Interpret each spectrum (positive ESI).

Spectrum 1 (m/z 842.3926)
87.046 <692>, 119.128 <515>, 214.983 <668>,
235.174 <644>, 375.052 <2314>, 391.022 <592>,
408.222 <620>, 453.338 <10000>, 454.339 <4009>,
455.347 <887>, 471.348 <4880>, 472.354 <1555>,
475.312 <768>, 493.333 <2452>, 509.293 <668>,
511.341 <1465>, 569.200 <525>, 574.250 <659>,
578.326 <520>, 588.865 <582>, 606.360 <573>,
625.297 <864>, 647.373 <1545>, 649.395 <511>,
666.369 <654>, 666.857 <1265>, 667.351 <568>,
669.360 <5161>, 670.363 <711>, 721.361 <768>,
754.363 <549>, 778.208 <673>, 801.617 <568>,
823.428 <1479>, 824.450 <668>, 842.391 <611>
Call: Small ions: 119.128 C4H15N4+, 87.046 C4H7O2+. Retention 266 s.

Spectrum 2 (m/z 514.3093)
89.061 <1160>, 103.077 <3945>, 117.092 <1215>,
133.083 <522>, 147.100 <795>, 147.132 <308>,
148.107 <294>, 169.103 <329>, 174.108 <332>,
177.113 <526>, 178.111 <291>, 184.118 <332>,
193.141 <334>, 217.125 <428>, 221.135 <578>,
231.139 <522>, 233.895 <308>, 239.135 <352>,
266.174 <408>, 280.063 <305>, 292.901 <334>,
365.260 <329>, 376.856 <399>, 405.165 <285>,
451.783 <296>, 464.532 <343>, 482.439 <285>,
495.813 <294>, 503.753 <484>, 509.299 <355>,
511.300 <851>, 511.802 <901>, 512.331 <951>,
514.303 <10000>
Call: Small ions: 148.107 C5H14N3O2+, 89.061 C4H9O2+. Retention 268 s.

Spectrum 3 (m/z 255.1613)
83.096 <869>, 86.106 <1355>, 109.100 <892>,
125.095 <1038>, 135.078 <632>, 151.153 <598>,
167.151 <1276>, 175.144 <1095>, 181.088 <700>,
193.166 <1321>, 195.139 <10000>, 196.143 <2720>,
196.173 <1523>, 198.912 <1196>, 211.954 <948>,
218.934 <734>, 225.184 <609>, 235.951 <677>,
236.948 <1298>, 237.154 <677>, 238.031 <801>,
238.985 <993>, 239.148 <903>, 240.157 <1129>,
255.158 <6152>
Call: Tentative composition C14H23O4+. A better scan would help confirm this. Retention 270 s.

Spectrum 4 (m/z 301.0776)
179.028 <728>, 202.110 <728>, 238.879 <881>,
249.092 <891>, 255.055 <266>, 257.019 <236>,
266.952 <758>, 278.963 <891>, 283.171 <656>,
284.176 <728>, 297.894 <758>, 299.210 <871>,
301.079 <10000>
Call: Tentative composition C18H15NaOP+. Another ion of the same compound would help confirm this. Retention 271 s.

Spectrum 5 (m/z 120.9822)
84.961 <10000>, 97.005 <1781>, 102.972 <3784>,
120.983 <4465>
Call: Likely inorganic or metal-containing ion. A better scan would help confirm this. Estimated probability 0.77. Retention 272 s.

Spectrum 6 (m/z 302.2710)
98.105 <600>, 109.103 <1016> C8H13+, 123.083 <671>,
133.064 <1088>, 163.149 <518> C12H19+, 177.013 <854>,
189.158 <600>, 204.900 <1036>, 223.060 <660>,
226.222 <417>, 227.216 <782>, 236.236 <2632> C16H30N+,
238.260 <721>, 246.237 <813>, 247.223 <1382>,
248.240 <813> C17H30N+, 254.304 <986>, 261.031 <803>,
264.228 <844>, 266.248 <10000> C17H32NO+, 267.215 <844>,
267.247 <1697>, 281.130 <1454>, 284.215 <772>,
284.256 <1605> C17H34NO2+, 286.819 <386>, 286.938 <620>,
302.267 <2357> C17H36NO3+ precursor
Call: Tentative composition C17H36NO3+. Estimated probability 0.55. Retention 273 s.
Ranked candidates for C17H35NO3 [M+H]+: 2-dodecyl-5-(hydroxymethyl)pyrrolidine-3,4-diol, CCCCCCCCCCCCC1NC(CO)C(O)C1O (0.08) | 2-(hydroxymethyl)-6-undecylpiperidine-3,4-diol, CCCCCCCCCCCC1CC(O)C(O)C(CO)N1 (0.04) | 2-(1-hydroxytridecyl)pyrrolidine-3,4-diol, CCCCCCCCCCCCC(O)C1NCC(O)C1O (0.03) | not listed (0.85)

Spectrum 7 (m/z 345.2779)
133.090 <908>, 190.079 <878>, 226.217 <10000> C14H28NO+,
227.222 <704>, 230.007 <541>, 253.967 <755>,
263.093 <418>, 269.917 <704>, 270.252 <592>,
285.178 <806>, 287.202 <1613>, 298.885 <418>,
301.245 <571>, 316.946 <663>, 319.059 <1194>,
320.672 <663>, 324.048 <928>, 328.282 <1163>,
329.235 <745>, 343.263 <878>, 345.276 <8359> C18H37N2O4+ precursor
Call: Tentative composition C18H37N2O4+. A better scan would help confirm this. Estimated probability 0.71. Retention 274 s.
Ranked candidates for C18H36N2O4 [M+H]+: CCCCCCCCCCCC(=O)NCCN(CCO)CC(=O)O (0.30) | N-[2-[2-(2-amino-2-oxoethoxy)ethoxy]ethyl]dodecanamide, CCCCCCCCCCCC(=O)NCCOCCOCC(N)=O (0.03) | not listed (0.67)

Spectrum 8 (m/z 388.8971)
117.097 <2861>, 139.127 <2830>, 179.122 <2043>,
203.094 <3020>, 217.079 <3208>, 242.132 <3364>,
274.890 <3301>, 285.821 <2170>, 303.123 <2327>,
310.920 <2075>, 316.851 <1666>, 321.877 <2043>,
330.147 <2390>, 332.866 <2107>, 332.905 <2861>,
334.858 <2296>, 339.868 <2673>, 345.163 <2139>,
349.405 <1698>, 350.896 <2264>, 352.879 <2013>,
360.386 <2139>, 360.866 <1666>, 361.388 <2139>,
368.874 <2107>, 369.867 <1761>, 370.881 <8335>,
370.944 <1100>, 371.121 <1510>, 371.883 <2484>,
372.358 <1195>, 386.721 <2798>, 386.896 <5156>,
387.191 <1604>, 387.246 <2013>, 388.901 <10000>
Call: Mass differences fit C2H4 to 360.866, 2 H2O to 352.879. Retention 277 s.

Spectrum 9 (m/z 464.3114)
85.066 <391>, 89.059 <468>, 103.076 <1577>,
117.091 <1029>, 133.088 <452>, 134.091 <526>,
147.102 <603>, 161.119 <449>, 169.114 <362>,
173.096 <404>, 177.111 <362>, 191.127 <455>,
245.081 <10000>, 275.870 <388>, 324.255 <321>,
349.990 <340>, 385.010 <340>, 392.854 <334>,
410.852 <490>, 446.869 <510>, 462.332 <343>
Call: Formula candidates: C23H47NO6P+ (69% of fragment height). Retention 279 s.

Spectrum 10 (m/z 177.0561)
149.023 <10000> C8H5O3+, 150.028 <1313>, 167.036 <682>,
177.055 <2949> C10H9O3+ precursor
Call: The ion is C10H9O3+. A better scan would help confirm this. Estimated probability 0.96. Retention 280 s.
Ranked candidates for C10H10O4 [M+H-H2O]+: Monoethyl phthalate, CCOC(=O)c1ccccc1C(=O)O (0.32) | not listed (0.68)

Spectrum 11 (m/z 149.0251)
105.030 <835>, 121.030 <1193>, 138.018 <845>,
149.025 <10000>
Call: The ion is C8H5O3+. Possibly formed in the source. Retention 281 s.

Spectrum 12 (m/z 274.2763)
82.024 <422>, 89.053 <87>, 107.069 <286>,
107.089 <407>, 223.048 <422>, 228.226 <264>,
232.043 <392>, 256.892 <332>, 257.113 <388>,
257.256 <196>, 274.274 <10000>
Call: Tentative composition C16H36NO2+. A better scan would help confirm this. Retention 281 s.

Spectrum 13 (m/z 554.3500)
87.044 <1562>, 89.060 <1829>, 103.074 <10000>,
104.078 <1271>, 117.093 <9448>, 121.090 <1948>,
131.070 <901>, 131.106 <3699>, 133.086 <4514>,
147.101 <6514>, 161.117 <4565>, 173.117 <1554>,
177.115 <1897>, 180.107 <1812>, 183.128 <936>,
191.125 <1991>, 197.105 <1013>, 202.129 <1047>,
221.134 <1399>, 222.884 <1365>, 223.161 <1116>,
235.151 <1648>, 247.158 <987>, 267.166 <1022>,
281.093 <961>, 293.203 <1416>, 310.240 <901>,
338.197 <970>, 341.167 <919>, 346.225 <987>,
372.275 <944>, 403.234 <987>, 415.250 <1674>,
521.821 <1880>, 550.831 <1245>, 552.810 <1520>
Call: Small ions: 117.093 C6H13O2+, 89.060 C4H9O2+, 87.044 C4H7O2+. Formula candidates: C30H52NO6S+ (84% of fragment height). Retention 282 s.

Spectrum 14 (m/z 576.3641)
89.061 <1032> C4H9O2+, 103.075 <10000> C5H11O2+, 104.080 <952>,
117.092 <6719> C6H13O2+, 117.120 <1019>, 129.093 <985>,
131.108 <826> C7H15O2+, 133.088 <4036> C6H13O3+, 147.102 <4487> C7H15O3+,
148.105 <833>, 161.121 <1685>, 165.098 <812>,
165.120 <932>, 177.110 <1665> C8H17O4+, 180.108 <892>,
194.119 <833> C11H16NO2+, 209.141 <1750>, 224.132 <1058>,
231.145 <826>, 235.154 <1299> C11H23O5+, 238.144 <812> C13H20NO3+,
242.159 <899>, 265.167 <779>, 297.192 <1731> C13H29O7+,
311.211 <952>, 323.199 <925>, 355.232 <872> C16H35O8+,
363.201 <772>, 432.109 <906>, 507.280 <799>,
517.297 <865>, 544.327 <1152> C24H50NO12+, 551.297 <945>,
571.549 <772>, 573.815 <859>, 574.807 <972>
Call: C25H54NO13+; most likely C25H50O13 as [M+NH4]+. No structure assigned. A better scan would help confirm this. Estimated probability 0.78. Retention 282 s.
Ranked candidates: COCCOCCOCCOCCOCCOCCOCCOCCOCCOCCOCCOC(C)=O as [M+NH4]+ (0.19) | COCCOCCOCCOCCOCCOCCOCCOCCOCCOCCOCCC(=O)OC as [M+NH4]+ (0.11) | COCCOCCOCCOCCOCCOCCOCCOCCOCCOCCOCCOCCON as [M+H]+ (0.09) | COCCOCCOCCOCCOCCOCCOCCOCCOCCOCCOCCOCC=O as [M+NH4]+ (0.08) | not listed (0.53)

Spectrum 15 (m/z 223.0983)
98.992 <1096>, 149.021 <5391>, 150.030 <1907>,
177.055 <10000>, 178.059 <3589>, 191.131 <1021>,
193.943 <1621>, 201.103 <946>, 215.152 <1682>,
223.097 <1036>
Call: The ion is C12H15O4+. A better scan would help confirm this. Retention 283 s.

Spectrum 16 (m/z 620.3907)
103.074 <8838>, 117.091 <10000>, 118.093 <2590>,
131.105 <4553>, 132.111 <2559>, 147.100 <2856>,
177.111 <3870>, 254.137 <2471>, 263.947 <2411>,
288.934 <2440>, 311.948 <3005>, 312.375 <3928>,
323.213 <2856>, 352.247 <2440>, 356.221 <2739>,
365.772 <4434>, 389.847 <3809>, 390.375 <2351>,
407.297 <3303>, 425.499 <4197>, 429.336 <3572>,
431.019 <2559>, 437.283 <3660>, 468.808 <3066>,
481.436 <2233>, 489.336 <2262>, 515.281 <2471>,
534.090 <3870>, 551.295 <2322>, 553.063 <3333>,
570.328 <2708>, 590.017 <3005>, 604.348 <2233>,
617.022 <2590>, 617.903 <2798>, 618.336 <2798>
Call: Formula candidates: C31H59NO9P+ (48% of fragment height). Retention 286 s.

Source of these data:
Organism or sample type: Homo sapiens
Instrument: maXis
Extract: ethanol-water 1:1
Method: C18 reverse phase, ESI positive, maXis
Material: facial skin swab
Clinical group: healthy
Data set: Shiseido skin samples
